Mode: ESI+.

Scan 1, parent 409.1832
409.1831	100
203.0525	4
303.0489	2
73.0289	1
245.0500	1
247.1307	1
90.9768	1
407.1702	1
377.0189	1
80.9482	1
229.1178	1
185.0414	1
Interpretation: Best ion formula, uncertain: C19H30NaO8+. It comes off at 1.8 min.
Possible structures for C19H30O8 [M+Na]+ (probability): CC(=O)C=CC12OC(CC1(C)C)CC2(C)OC1OC(CO)C(O)C(O)C1O 0.08; CC(=O)C=C(O)C1=C(C)CC(OC2OC(CO)C(O)C(O)C2O)CC1(C)C 0.07; CC1=C(O)C(=O)CC(C)(C)C1C=CC(C)OC1OC(CO)C(O)C(O)C1O 0.06; Macarangioside D, CC(C=CC1C(CO)=CC(=O)CC1(C)C)OC1OC(CO)C(O)C(O)C1O 0.04; none of these 0.75
Peaks: 73.0289: C3H5O2+; 185.0414: C6H10NaO5+; 203.0525: C6H12NaO6+; 247.1307: C13H20NaO3+; 409.1831: C19H30NaO8+ precursor

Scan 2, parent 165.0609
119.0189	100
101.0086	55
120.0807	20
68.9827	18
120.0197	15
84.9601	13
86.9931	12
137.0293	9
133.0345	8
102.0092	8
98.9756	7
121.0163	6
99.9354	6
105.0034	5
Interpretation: Mass differences fit C2H6O to 119.0189. Small ions: 120.0807 C8H10N+. Possible markers: 120.0807 (phenylalanine immonium). It comes off at 1.8 min.

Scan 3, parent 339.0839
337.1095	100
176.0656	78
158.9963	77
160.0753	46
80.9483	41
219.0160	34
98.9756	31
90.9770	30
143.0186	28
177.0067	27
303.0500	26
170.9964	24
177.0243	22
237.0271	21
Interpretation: Unassigned. It comes off at 1.8 min.

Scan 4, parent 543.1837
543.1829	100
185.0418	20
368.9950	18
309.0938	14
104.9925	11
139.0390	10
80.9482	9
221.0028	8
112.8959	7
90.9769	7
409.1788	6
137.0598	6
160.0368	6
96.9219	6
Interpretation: C26H32NaO11+; most likely C26H32O11 as [M+Na]+. No structure assigned. It comes off at 1.8 min.

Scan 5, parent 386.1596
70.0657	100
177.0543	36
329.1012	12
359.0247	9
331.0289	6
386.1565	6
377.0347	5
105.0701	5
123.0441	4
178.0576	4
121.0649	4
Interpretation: Tentative formulas, best first: C21H24NO6+ 0.90. Top candidate: [M+H]+ of C21H23NO6. Under C21H24NO6+: assigned ions: 177.0543 C10H9O3+, 123.0441 C7H7O2+, 121.0649 C8H9O+, 105.0701 C8H9+, 70.0657 C4H8N+. It comes off at 1.8 min.

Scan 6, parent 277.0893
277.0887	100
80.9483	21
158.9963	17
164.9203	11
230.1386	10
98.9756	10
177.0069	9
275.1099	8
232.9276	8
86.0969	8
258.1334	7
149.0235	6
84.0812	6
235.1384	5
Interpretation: Small ions: 86.0969 C5H12N+, 84.0812 C5H10N+. Possible markers: 86.0969 (leucine or isoleucine immonium), 84.0812 (lysine or pipecolate immonium). It comes off at 1.8 min.

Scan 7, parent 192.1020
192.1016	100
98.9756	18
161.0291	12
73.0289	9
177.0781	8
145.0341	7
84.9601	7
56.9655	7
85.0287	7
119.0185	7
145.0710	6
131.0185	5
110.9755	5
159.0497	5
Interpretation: Best ion formula, uncertain: C11H14NO2+. A better scan would help confirm this. It comes off at 1.8 min.

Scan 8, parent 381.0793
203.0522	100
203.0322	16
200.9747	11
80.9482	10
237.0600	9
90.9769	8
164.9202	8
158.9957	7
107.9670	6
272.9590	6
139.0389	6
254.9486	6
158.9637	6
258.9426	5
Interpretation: Best ion formula, uncertain: C15H18NaO10+. It comes off at 1.9 min.
Peaks: 139.0389: C7H7O3+; 203.0322: C9H8NaO4+; 203.0522: C6H12NaO6+; 237.0600: C8H13O8+

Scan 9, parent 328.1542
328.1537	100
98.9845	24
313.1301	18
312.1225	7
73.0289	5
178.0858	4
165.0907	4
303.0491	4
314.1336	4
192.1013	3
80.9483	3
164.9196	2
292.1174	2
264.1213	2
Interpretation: C19H22NO4+; most likely C19H21NO4 as [M+H]+. No structure assigned. It comes off at 1.9 min.

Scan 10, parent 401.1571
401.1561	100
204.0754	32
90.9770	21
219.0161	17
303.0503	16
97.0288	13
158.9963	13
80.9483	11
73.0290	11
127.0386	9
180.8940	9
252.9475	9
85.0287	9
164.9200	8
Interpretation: Small ions: 97.0288 C5H5O2+, 85.0287 C4H5O2+, 73.0290 C3H5O2+. It comes off at 1.9 min.

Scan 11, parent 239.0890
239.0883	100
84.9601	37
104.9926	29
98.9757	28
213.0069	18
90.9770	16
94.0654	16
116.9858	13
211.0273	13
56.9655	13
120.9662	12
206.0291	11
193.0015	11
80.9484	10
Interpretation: Small ions: 94.0654 C6H8N+. It comes off at 1.9 min.

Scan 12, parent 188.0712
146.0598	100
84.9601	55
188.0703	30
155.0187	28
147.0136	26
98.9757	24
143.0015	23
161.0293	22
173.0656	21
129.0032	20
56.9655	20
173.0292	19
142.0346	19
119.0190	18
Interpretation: Best ion formula, uncertain: C11H10NO2+. A better scan would help confirm this. Much of the strong signal is not assigned to this ion. It comes off at 1.9 min.

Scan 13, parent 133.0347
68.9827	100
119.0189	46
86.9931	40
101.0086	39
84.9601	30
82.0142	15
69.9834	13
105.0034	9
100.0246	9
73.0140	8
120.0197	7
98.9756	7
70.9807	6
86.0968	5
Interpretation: Probably not a sample metabolite as such: magnesium adduct ion, MgC3H9O4+. It comes off at 1.9 min.

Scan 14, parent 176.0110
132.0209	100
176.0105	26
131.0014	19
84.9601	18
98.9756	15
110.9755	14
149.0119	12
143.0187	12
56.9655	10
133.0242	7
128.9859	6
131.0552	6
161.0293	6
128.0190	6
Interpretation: Reads as inorganic or metal-containing ion. A better scan would help confirm this. It comes off at 1.9 min.

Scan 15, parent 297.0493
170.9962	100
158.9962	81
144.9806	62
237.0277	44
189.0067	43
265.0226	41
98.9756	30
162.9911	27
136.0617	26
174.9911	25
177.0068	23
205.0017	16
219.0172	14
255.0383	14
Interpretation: Mass differences fit CH4O to 265.0226, C2H2O to 255.0383, C2H4O2 to 237.0277. Small ions: 136.0617 C5H6N5+. Possible markers: 136.0617 (protonated adenine). It comes off at 1.9 min.

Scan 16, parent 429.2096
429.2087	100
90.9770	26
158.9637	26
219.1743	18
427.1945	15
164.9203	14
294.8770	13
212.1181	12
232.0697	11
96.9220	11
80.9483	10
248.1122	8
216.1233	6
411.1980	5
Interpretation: Not annotated. It comes off at 1.9 min.

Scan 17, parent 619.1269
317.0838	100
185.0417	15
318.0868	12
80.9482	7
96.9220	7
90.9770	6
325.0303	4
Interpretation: Tentatively Quercetin 3-sambubioside, O=c1c(OC2OC(CO)C(O)C(O)C2OC2OCC(O)C(O)C2O)c(-c2ccc(O)c(O)c2)oc2cc(O)cc(O)c12 or a related isomer (C26H28O16, [M+Na]+). Likely class: Flavonoids. It comes off at 1.9 min.
Possible structures for C26H28O16 [M+Na]+ (probability): Quercetin 3-sambubioside, O=c1c(OC2OC(CO)C(O)C(O)C2OC2OCC(O)C(O)C2O)c(-c2ccc(O)c(O)c2)oc2cc(O)cc(O)c12 0.29; Quercetin-3-O-vicianoside, O=c1c(OC2OC(COC3OCC(O)C(O)C3O)C(O)C(O)C2O)c(-c2ccc(O)c(O)c2)oc2cc(O)cc(O)c12 0.05; none of these 0.66
Peaks: 185.0417: C6H10NaO5+; 317.0838: C11H18NaO9+

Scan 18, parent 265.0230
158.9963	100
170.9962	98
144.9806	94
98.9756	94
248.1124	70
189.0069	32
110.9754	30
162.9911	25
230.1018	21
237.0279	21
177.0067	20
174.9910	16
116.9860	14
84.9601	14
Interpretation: Probably not a sample metabolite as such: calcium adduct ion, CaC7H13O8+. It comes off at 2.0 min.

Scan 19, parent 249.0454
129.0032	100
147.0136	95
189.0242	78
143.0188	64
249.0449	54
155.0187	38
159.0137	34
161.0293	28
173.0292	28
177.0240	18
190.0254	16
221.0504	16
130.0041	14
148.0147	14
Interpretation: Mass differences fit CO to 221.0504, C2H4O2 to 189.0242. It comes off at 2.0 min.

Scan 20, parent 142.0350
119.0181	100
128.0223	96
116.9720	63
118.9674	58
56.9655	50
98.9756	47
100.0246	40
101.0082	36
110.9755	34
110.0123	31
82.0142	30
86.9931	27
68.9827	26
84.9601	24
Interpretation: Mass differences fit C2H2O to 100.0246, C2H4O2 to 82.0142. It comes off at 2.0 min.

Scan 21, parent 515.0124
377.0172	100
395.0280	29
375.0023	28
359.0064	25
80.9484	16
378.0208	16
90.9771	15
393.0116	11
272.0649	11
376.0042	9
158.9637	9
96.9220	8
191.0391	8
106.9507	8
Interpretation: No confident match or formula. It comes off at 2.0 min.

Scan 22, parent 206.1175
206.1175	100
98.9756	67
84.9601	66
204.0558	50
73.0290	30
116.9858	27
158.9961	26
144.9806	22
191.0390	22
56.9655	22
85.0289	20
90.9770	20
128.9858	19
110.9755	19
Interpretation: Small ions: 85.0289 C4H5O2+, 73.0290 C3H5O2+. It comes off at 2.0 min.

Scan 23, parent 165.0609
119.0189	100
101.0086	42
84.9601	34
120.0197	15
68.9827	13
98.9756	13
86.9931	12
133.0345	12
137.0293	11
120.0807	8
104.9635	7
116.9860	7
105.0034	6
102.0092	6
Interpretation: Mass differences fit C2H4 to 137.0293, CH4O to 133.0345, C2H6O to 119.0189. Small ions: 120.0807 C8H10N+. It comes off at 2.0 min.

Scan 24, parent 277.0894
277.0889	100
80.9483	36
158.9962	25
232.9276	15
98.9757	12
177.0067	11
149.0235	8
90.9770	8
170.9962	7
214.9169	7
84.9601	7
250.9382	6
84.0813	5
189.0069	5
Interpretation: Small ions: 84.0813 C5H10N+. It comes off at 2.0 min.

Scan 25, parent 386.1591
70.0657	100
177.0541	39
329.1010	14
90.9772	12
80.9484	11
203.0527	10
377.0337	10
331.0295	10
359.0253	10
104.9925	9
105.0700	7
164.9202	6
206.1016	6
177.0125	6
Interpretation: Small ions: 105.0700 C8H9+, 70.0657 C4H8N+. Possible markers: 70.0657 (proline immonium). It comes off at 2.0 min.

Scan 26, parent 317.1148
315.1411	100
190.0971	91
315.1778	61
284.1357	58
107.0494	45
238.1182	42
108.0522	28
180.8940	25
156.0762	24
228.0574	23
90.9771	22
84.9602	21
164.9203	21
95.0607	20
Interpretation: Small ions: 107.0494 C7H7O+, 95.0607 C5H7N2+. It comes off at 2.0 min.

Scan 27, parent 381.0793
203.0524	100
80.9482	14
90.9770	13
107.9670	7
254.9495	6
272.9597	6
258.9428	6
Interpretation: Best ion formula, uncertain: C15H18NaO10+. It comes off at 2.0 min.
Peaks: 203.0524: C6H12NaO6+

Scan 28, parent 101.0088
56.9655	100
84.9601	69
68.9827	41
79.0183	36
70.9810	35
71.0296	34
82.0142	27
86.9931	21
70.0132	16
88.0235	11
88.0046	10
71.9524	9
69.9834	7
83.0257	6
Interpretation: Mass differences fit CH4O to 68.9827. It comes off at 2.0 min.

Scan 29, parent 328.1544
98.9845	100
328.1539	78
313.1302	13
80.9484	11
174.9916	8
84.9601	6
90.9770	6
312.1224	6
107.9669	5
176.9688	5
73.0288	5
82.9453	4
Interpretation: Best ion formula, uncertain: C19H22NO4+. A better scan would help confirm this. Much of the strong signal is not assigned to this ion. It comes off at 2.1 min.

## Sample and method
Source: Nelumbo nucifera
Instrument: Q Exactive
Study design: Lotus leaf (Nelumbinis Folium) was analysed by LC-MS/MS for a GNPS molecular networking workshop.
Run details: method: Q Exactive; material: leaf
Dataset: Workshop molecular network
Accession: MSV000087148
